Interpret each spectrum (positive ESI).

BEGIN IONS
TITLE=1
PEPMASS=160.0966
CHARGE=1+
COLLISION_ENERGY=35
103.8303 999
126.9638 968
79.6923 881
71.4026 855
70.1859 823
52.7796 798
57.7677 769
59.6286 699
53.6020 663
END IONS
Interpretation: Ion formula C7H14NO3+; adduct and structure open. A better scan would help confirm this. Much of the strong signal is not assigned to this ion. RT 614 s.

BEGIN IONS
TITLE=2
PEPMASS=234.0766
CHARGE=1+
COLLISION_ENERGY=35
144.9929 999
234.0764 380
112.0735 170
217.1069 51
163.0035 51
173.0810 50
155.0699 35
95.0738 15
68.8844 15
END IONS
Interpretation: Assigned ions: 163.0035 C3H8NaO4S+, 144.9929 C3H6NaO3S+, 112.0735 C4H11NNaO+. Tentatively C[N+](C)(CCO)CCCS(=O)(=O)[O-] (C7H17NO4S, [M+Na]+). Class: Organic sulfonic acids and derivatives. RT 607 s.
Structure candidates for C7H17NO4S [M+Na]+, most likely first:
C[N+](C)(CCO)CCCS(=O)(=O)[O-] (59%)
something else (41%)

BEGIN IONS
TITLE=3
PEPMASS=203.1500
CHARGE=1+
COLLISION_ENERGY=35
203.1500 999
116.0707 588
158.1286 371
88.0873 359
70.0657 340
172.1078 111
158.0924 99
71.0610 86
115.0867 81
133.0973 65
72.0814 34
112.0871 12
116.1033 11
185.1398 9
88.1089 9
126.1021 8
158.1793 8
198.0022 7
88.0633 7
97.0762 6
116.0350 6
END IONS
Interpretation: Precursor loses CH5N to 172.1078, CH3NO to 158.1286, C2H7N to 158.0924. Fragment formulas: 158.1286 C7H16N3O+, 116.0707 C5H10NO2+. Tentatively Symmetric dimethylarginine, CN=C(NC)NCCCC(N)C(=O)O (C8H18N4O2, [M+H]+). Class: Carboxylic acids and derivatives. RT 617 s.
Structure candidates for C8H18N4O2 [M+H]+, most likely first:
Symmetric dimethylarginine, CN=C(NC)NCCCC(N)C(=O)O (53%)
N,N-dimethylarginine, [H]N=C(NCCCC(N)C(=O)O)N(C)C (12%)
something else (35%)

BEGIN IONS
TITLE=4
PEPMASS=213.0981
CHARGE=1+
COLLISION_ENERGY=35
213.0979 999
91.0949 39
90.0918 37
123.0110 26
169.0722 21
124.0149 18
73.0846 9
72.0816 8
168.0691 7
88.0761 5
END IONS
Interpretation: Ion formula C7H18NO4S+; adduct and structure open. What was isolated is the M+1 isotope of that ion. RT 604 s.

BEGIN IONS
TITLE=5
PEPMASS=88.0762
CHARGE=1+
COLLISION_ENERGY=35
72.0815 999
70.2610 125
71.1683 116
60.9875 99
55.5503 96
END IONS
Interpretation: Tentative composition C4H10NO+. RT 611 s.

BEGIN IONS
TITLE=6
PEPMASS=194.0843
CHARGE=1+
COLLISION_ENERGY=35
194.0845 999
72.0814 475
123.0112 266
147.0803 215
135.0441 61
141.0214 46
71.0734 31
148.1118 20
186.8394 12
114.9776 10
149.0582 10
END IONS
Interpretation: Assigned ions: 123.0112 C3H7O3S+, 72.0814 C4H10N+. Tentative composition C7H16NO3S+. RT 607 s.

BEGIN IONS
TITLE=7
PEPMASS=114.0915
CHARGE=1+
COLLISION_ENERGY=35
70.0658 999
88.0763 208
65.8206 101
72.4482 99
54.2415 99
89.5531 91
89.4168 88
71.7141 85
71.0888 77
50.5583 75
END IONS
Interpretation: Assigned ions: 88.0763 C4H10NO+, 70.0658 C4H8N+. Tentative composition C6H12NO+. RT 614 s.
Structure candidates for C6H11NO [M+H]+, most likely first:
2,4,5-trimethyl-2,5-dihydro-1,3-oxazole, CC1=NC(C)OC1C (14%)
something else (86%)

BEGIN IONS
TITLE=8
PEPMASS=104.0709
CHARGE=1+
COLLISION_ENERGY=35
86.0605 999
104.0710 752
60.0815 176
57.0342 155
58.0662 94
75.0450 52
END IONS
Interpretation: Precursor loses H2O to 86.0605, CO2 to 60.0815. Tentatively 3-aminoisobutanoic acid, CC(CN)C(=O)O (C4H9NO2, [M+H]+). RT 600 s.
Structure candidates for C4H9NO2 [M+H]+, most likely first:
3-aminoisobutanoic acid, CC(CN)C(=O)O (62%)
something else (38%)

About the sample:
Organism: Mus musculus
Mass spectrometer: Thermo Q Exactive Orbitrap
Preparation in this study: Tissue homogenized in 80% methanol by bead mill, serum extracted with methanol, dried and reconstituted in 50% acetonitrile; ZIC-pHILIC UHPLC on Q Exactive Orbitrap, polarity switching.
Material: fetal heart
Time: embryonic day 12
Treatment: 13C-glucose infusion of dam for 3 hours
Health: diabetic pregnancy (hyperglycemic)
Genotype: Akita diabetic dam
Project: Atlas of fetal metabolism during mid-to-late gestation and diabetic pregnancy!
